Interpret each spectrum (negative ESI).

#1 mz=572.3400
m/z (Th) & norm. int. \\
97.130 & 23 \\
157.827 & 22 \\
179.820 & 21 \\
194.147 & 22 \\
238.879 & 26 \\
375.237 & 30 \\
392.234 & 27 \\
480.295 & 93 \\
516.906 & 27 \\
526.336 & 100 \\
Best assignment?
Formula candidates: C29H50NO10-, score 0.18. Neutral losses: CH2O2 to 526.336. Retention time: 1.5 min. Collision energy 35.

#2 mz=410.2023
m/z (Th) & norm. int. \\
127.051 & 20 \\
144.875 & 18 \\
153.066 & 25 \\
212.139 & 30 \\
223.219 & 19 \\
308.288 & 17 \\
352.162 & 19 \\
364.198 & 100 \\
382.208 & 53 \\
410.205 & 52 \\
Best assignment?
Neutral losses: CO to 382.208, CH2O2 to 364.198. Retention time: 1.7 min. Collision energy 35.

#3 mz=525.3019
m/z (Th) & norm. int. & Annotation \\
112.985 & 28 & C2H2NaO4- \\
127.050 & 5 &  \\
198.124 & 5 &  \\
226.155 & 8 &  \\
281.197 & 4 & C13H29O6- \\
283.177 & 8 & C12H27O7- \\
479.224 & 14 &  \\
479.260 & 5 & C24H40NaO8- loss of C2H6O \\
487.232 & 4 &  \\
525.302 & 100 & C26H46NaO9- precursor \\
Annotation?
Tentatively Rha-C10-C10, CCCCCCCC(CC(=O)O)OC(=O)CC(CCCCCCC)OC1OC(C)C(O)C(O)C1O or a related isomer (C26H48O9, [M+Na-2H]-). Another ion of the same compound would help confirm this. Estimated probability 0.56. Retention time: 1.6 min. Collision energy 35.

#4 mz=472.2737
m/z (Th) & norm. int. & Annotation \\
100.933 & 15 &  \\
112.985 & 17 &  \\
155.082 & 20 & C7H11N2O2- \\
341.255 & 15 & C17H33N4O3- \\
382.207 & 46 & C17H28N5O5- loss of C4H10O2 \\
394.208 & 30 & C18H28N5O5- loss of C3H10O2 \\
396.260 & 21 & C19H34N5O4- loss of C2H4O3 \\
426.203 & 18 &  \\
426.233 & 96 & C19H32N5O6- loss of C2H6O \\
426.270 & 100 & C20H36N5O5- loss of CH2O2 \\
Identity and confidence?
Tentative composition C21H38N5O7-. A better scan would help confirm this. Estimated probability 0.89. The spectrum may be mixed. Retention time: 1.7 min. Collision energy 35.

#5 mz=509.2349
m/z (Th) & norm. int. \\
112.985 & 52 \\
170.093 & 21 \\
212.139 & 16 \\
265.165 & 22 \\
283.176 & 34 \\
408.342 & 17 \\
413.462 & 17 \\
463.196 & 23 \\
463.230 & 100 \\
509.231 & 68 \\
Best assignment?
Neutral losses: CH2O2 to 463.230. The spectrum may be mixed. Retention time: 1.6 min. Collision energy 35.

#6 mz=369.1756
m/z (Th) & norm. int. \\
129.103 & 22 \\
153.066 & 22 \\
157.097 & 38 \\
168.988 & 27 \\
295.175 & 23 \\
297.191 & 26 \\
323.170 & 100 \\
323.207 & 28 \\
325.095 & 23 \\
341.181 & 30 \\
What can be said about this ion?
Formula candidates: C16H25N4O6-, score 0.08. Neutral losses: CO to 341.181, CH2O2 to 323.170. The spectrum may be mixed. Retention time: 1.8 min. Collision energy 35.

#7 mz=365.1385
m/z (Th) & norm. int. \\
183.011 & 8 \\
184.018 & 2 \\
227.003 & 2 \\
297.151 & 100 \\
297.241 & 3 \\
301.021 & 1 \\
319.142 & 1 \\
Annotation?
Unknown. Retention time: 1.8 min. Collision energy 35.

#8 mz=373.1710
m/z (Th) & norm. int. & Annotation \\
127.050 & 11 & C5H7N2O2- \\
151.087 & 14 & C8H11N2O- \\
223.107 & 9 & C11H15N2O3- \\
297.155 & 60 & C13H21N4O4- loss of C2H4O3 \\
297.191 & 8 &  \\
299.207 & 11 &  \\
309.155 & 11 & C14H21N4O4- loss of CH2O2 + H2O \\
309.191 & 14 &  \\
327.166 & 57 & C14H23N4O5- loss of CH2O2 \\
327.202 & 100 &  \\
What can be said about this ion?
Tentative composition C15H25N4O7-. Estimated probability 0.65. The spectrum may be mixed. Retention time: 1.7 min. Collision energy 35.

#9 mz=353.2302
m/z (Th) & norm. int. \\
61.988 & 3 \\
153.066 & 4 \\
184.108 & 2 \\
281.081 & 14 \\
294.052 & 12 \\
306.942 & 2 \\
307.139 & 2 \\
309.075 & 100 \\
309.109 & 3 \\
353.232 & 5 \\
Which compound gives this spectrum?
Composition C20H33O5-; not identified further. A better scan would help confirm this. Much of the strong signal is not assigned to this ion. The spectrum may be mixed. Retention time: 1.7 min. Collision energy 35.

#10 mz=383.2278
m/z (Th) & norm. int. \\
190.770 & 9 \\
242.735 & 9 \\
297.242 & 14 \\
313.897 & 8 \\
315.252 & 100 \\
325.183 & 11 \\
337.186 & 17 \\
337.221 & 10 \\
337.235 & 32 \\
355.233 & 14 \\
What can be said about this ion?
Formula candidates: C21H35O4S-, score 0.46. The spectrum may be mixed. Retention time: 1.8 min. Collision energy 35.

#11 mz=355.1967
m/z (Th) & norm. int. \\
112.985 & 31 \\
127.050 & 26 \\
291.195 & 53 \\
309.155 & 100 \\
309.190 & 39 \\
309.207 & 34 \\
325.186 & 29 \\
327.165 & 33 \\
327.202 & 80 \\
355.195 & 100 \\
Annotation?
Formula candidates: C16H27N4O5-, score 0.23. Neutral losses: CO to 327.202, C2H4 to 327.165, CH2O2 to 309.190, C2H6O to 309.155. Retention time: 1.7 min. Collision energy 35.

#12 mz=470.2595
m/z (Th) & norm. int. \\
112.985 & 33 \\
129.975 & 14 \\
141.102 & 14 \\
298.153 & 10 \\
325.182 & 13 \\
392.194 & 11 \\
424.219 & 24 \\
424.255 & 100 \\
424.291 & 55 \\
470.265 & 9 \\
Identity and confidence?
Neutral losses: CH2O2 to 424.255. The spectrum may be mixed. Retention time: 1.8 min. Collision energy 35.

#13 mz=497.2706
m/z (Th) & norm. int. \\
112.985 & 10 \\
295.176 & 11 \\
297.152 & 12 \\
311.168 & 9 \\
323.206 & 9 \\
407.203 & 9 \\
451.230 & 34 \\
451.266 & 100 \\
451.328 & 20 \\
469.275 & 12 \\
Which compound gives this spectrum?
Neutral losses: CO to 469.275, CH2O2 to 451.266, C2H6O to 451.230. Retention time: 1.7 min. Collision energy 35.

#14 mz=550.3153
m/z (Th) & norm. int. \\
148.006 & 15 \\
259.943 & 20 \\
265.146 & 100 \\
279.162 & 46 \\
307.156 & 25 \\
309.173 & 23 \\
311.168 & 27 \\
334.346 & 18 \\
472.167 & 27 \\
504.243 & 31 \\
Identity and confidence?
Formula candidates: C26H49NO9P-, score 0.50. Retention time: 1.8 min. Collision energy 35.

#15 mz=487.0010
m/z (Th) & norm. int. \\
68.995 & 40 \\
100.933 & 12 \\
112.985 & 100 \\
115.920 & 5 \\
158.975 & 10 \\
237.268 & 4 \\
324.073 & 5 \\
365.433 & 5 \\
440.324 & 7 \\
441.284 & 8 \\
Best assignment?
Reads as inorganic or metal-containing ion. Estimated probability 0.80. Retention time: 1.9 min. Collision energy 35.

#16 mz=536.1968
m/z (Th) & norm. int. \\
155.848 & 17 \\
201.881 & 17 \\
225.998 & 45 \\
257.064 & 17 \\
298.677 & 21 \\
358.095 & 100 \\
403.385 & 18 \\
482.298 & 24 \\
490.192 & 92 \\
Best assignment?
Formula candidates: C22H34NO14-, score 0.49. Neutral losses: CH2O2 to 490.192. Retention time: 1.5 min. Collision energy 35.

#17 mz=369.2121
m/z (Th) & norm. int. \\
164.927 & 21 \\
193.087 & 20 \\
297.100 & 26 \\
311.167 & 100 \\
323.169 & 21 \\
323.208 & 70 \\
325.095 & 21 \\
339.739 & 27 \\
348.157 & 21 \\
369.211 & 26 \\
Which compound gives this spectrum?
Tentative composition C17H35O6S-. The selected precursor is its M+2 isotope peak. The spectrum may be mixed. Retention time: 1.8 min. Collision energy 35.

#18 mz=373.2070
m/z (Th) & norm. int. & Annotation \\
214.155 & 14 & C10H20N3O2- \\
225.006 & 24 &  \\
297.155 & 24 & C13H21N4O4- loss of C3H8O2 \\
297.192 & 14 & C14H25N4O3- loss of C2H4O3 \\
309.191 & 11 & C15H25N4O3- loss of CH2O2 + H2O \\
327.166 & 42 & C14H23N4O5- loss of C2H6O \\
327.202 & 100 & C15H27N4O4- loss of CH2O2 \\
327.238 & 50 &  \\
357.012 & 45 &  \\
358.992 & 14 &  \\
Annotation?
Tentative composition C16H29N4O6-. Estimated probability 0.60. The spectrum may be mixed. Retention time: 1.8 min. Collision energy 35.

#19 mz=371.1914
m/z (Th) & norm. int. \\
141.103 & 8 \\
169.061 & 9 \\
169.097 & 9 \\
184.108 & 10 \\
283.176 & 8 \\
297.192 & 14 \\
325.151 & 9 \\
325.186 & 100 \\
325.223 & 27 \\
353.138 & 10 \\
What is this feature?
Formula candidates: C16H27N4O6-, score 0.10. Neutral losses: CH2O2 to 325.186. The spectrum may be mixed. Retention time: 1.8 min. Collision energy 35.

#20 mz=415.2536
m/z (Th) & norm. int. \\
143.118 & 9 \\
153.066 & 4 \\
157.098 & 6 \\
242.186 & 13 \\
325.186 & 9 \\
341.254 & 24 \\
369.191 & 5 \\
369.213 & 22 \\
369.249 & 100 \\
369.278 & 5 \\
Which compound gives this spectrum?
Formula candidates: C19H35N4O6-, score 0.13. Neutral losses: CH2O2 to 369.249, C2H6O to 369.213, C2H2O3 to 341.254. Retention time: 1.8 min. Collision energy 35.

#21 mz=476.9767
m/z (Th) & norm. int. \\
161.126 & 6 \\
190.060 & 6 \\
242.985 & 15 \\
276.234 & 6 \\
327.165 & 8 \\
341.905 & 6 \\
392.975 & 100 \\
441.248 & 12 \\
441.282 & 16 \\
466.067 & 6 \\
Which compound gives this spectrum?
Reads as inorganic or metal-containing ion. Estimated probability 0.80. Retention time: 1.7 min. Collision energy 35.

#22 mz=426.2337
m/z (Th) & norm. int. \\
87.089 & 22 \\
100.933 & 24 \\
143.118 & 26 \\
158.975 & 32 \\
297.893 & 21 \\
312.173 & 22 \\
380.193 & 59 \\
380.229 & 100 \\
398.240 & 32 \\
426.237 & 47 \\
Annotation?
Neutral losses: CO to 398.240, CH2O2 to 380.229, C2H6O to 380.193. Retention time: 1.8 min. Collision energy 35.

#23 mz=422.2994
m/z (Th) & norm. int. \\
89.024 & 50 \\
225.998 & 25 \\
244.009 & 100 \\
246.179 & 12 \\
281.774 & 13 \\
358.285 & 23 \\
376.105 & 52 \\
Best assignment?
No annotation. The spectrum may be mixed. Retention time: 1.5 min. Collision energy 35.

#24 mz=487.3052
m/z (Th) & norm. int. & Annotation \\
68.995 & 52 & CH2NaO2- \\
81.943 & 5 &  \\
112.985 & 100 & C2H2NaO4- \\
114.049 & 6 &  \\
114.964 & 6 & CNaO5- \\
467.219 & 7 &  \\
Annotation?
Tentative composition C27H44NaO6-. Another ion of the same compound would help confirm this. Estimated probability 0.69. Retention time: 1.6 min. Collision energy 35.

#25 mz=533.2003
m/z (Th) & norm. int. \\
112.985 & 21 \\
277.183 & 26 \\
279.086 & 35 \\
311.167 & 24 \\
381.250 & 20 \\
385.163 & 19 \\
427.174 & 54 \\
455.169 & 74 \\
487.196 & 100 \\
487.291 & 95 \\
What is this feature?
Tentative composition C27H33O11-. A better scan would help confirm this. Retention time: 1.8 min. Collision energy 35.

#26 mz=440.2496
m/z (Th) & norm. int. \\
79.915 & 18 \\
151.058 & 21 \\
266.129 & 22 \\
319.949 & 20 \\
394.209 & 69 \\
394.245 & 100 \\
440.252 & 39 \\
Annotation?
Neutral losses: CH2O2 to 394.245, C2H6O to 394.209. Retention time: 1.8 min. Collision energy 35.

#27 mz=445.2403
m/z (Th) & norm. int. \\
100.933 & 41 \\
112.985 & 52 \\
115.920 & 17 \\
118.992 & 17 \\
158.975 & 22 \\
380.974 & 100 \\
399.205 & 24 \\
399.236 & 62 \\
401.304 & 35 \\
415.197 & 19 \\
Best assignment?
Tentative composition C22H37O9-. Much of the strong signal is not assigned to this ion. Retention time: 1.7 min. Collision energy 35.

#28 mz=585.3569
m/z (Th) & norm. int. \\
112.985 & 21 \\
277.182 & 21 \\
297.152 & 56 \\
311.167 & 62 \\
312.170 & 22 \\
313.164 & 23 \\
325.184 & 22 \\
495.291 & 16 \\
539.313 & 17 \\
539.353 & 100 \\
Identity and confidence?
Neutral losses: CH2O2 to 539.353, C2H6O to 539.313. Retention time: 1.8 min. Collision energy 35.

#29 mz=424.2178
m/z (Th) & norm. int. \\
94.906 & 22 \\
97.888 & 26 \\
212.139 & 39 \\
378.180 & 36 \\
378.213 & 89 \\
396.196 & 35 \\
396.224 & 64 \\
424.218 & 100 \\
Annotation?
Neutral losses: CO to 396.224, CH2O2 to 378.213. Retention time: 1.7 min. Collision energy 35.

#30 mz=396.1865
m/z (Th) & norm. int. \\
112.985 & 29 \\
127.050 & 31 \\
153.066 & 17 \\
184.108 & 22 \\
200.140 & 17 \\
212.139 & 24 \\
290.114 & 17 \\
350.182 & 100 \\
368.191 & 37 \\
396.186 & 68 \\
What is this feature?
Neutral losses: CO to 368.191, CH2O2 to 350.182. Retention time: 1.7 min. Collision energy 35.

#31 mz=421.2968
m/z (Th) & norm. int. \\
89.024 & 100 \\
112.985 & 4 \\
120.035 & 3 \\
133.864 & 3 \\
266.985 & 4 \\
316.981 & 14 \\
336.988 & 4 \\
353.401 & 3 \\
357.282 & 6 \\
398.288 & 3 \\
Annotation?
Formula candidates: C25H41O5-, score 0.45. Retention time: 1.6 min. Collision energy 35.

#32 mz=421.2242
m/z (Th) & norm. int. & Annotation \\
80.965 & 89 & HO3S- \\
89.024 & 6 & C3H5O3- \\
138.017 & 4 &  \\
198.845 & 4 &  \\
353.199 & 7 &  \\
357.262 & 16 & C20H37O5- loss of O2S \\
375.165 & 5 &  \\
375.203 & 6 &  \\
375.273 & 63 &  \\
421.225 & 100 & C20H37O7S- precursor \\
What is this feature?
C20H37O7S-; most likely C20H38O7S as [M-H]-. No structure assigned. Estimated probability 0.85. The spectrum may be mixed. Retention time: 1.8 min. Collision energy 35.
Possible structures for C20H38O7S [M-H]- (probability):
  Docusate, CCCCC(CC)COC(=O)CC(C(=O)OCC(CC)CCCC)S(=O)(=O)O 0.26
  1,4-dioctoxy-1,4-dioxobutane-2-sulfonic acid, CCCCCCCCOC(=O)CC(C(=O)OCCCCCCCC)S(=O)(=O)O 0.10
  2,3-bis(2-ethylhexyl)-2-sulfobutanedioic acid, CCCCC(CC)CC(C(=O)O)C(CC(CC)CCCC)(C(=O)O)S(=O)(=O)O 0.08
  something else 0.56

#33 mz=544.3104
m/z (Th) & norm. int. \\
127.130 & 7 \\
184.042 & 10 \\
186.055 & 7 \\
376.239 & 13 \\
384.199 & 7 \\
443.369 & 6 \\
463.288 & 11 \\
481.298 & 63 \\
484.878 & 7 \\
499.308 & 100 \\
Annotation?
Formula candidates: C31H46NO5S-, score 0.10. Retention time: 1.5 min. Collision energy 35.

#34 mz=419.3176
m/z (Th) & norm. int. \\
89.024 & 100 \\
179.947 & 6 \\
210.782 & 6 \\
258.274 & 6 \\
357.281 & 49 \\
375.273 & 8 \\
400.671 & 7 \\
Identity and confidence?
Formula candidates: C26H43O4-, score 0.69. The first would be C26H44O4 as [M-H]-. Assuming C26H43O4-: fragments: 357.281 C24H37O2-, 89.024 C3H5O3-. Retention time: 1.5 min. Collision energy 35.

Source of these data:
Organism or sample type: Homo sapiens
MS platform: Obitrap ID-X Tribrid
Clinical group: deceased body donor
Method: HILIC, negative ESI, metabolomics
Material: tibial bone
Time: 834 days post-mortem
Decomposition stage: Skeletonised
Project: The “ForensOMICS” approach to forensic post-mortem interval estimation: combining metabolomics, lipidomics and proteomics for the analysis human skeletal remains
